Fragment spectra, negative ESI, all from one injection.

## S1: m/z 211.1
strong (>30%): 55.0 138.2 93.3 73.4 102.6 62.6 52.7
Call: The ion is C11H15O4-. A better scan would help confirm this.

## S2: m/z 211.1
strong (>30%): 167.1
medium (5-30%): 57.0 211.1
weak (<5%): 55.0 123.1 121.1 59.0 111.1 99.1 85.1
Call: C11H15O4-; most likely C11H16O4 as [M-H]-. No structure assigned.

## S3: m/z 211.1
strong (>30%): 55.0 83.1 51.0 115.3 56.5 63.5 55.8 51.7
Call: The ion is C11H15O4-. A better scan would help confirm this.

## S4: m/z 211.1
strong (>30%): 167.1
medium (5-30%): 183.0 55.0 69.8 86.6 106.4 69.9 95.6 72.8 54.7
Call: C11H15O4-; most likely C11H16O4 as [M-H]-. No structure assigned. Estimated probability 0.98.
Chance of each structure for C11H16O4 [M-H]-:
0.17 4-Methyl-5-oxo-2-pentyl-2,5-dihydro-3-furancarboxylic acid, CCCCCC1OC(=O)C(C)=C1C(=O)O
0.05 4-pentyl-3,3a,4,6a-tetrahydrofuro[2,3-c]furan-2,6-dione, CCCCCC1OC(=O)C2OC(=O)CC12
0.78 something else

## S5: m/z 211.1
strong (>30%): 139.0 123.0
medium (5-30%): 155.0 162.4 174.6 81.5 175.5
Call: The ion is C11H15O4-. A better scan would help confirm this.

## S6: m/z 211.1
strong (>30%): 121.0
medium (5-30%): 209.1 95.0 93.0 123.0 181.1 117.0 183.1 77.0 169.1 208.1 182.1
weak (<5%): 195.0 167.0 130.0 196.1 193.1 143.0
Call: Best ion formula, uncertain: C11H15O4-.

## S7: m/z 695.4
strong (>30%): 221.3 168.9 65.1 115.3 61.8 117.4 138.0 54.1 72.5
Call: Best ion formula, uncertain: C37H59O12-. A better scan would help confirm this.

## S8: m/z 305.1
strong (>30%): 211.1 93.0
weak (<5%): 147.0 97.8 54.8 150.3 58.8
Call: The ion is C20H17O3-. Estimated probability 0.96.
